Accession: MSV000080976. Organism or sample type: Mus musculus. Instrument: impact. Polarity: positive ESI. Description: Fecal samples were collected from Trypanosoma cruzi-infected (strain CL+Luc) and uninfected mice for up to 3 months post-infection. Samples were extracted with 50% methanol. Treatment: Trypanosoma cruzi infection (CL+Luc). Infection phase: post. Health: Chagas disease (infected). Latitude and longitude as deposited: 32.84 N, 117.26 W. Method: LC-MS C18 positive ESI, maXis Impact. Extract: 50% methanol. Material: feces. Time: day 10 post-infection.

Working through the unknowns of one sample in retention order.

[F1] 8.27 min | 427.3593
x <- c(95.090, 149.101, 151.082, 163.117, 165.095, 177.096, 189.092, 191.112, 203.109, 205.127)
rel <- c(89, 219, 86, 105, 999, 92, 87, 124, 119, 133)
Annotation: Ion formula probably C29H47O2+. A better scan would help confirm this. Much of the strong signal is not assigned to this ion.

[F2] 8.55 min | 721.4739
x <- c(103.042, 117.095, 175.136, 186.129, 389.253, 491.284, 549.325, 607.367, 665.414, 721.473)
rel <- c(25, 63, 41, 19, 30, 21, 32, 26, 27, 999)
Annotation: Mass differences fit C4H8 to 665.414.

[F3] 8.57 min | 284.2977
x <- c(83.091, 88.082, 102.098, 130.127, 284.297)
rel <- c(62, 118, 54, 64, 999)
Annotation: Ion formula probably C18H38NO+.

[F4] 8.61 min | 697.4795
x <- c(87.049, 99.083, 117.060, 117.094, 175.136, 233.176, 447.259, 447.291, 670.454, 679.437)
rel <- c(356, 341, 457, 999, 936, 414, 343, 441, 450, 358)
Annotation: No confident match or formula.

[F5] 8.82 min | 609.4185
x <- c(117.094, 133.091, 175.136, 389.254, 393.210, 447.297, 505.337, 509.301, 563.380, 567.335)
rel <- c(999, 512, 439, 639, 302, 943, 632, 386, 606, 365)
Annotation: Mass differences fit C2H6O to 563.380.

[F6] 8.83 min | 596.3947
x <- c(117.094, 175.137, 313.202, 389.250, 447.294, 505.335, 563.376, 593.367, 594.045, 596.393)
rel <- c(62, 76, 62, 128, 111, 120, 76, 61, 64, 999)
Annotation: Mass differences fit C3H9NO2 to 505.335. Formula candidates: C29H59NO9P+, score 0.16.

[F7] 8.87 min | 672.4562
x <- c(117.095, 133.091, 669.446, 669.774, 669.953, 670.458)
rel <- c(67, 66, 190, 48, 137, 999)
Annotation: Ion formula probably C32H66NO13+. The call may need more than this one scan. Much of the strong signal is not assigned to this ion.

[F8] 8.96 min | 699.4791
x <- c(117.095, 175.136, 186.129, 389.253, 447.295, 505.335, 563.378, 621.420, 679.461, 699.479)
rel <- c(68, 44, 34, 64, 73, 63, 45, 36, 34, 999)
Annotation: No confident match or formula.

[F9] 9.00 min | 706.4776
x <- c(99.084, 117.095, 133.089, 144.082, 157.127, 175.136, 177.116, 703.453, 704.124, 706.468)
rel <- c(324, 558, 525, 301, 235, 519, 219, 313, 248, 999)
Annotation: No confident match or formula.

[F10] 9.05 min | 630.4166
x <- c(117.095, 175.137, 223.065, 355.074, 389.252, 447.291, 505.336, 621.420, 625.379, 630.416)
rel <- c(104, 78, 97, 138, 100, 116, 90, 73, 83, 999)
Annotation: Reads as siloxane background ion. A better scan would help confirm this.

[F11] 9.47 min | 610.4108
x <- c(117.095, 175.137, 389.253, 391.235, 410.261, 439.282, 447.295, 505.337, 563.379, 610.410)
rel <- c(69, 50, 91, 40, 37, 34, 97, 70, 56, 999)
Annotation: No confident match or formula.

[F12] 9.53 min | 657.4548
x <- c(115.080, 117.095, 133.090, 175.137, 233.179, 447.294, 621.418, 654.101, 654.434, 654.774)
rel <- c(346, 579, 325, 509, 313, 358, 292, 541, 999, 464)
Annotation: Ion formula probably C34H66NaO10+. The call may need more than this one scan. Much of the strong signal is not assigned to this ion.

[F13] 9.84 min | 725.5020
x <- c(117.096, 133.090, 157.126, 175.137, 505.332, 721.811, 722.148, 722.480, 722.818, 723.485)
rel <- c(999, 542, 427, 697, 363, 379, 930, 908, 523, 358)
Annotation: Not annotated.

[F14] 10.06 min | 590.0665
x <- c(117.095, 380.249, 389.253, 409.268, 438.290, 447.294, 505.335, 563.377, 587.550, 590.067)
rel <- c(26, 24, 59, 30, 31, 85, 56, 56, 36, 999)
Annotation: Reads as inorganic or metal-containing ion. A better scan would help confirm this.

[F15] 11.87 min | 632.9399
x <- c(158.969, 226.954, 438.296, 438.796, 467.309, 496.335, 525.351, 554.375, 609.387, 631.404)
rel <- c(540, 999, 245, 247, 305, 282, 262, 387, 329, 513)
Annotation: Reads as inorganic or metal-containing ion. A better scan would help confirm this.

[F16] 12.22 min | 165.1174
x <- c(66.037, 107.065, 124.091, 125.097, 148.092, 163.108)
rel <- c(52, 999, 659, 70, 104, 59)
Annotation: Mass differences fit NH3 to 148.092.

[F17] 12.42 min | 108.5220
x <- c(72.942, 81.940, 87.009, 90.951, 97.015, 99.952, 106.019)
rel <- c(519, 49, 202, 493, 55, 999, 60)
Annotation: Reads as inorganic or metal-containing ion.

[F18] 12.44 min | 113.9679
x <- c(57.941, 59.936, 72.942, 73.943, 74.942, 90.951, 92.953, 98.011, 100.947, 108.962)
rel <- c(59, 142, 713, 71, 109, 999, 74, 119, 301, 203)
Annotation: Reads as inorganic or metal-containing ion.

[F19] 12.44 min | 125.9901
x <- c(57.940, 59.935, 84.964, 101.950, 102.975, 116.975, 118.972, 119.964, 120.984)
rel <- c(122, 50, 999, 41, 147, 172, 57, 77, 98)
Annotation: Reads as inorganic or metal-containing ion.

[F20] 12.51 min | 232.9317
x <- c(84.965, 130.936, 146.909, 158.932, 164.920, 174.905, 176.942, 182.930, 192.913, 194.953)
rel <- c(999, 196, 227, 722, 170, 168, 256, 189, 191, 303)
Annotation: Reads as inorganic or metal-containing ion.

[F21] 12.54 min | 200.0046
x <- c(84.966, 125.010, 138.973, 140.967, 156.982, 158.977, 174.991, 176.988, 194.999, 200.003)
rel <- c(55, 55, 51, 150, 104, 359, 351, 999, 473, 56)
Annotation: Reads as inorganic or metal-containing ion.
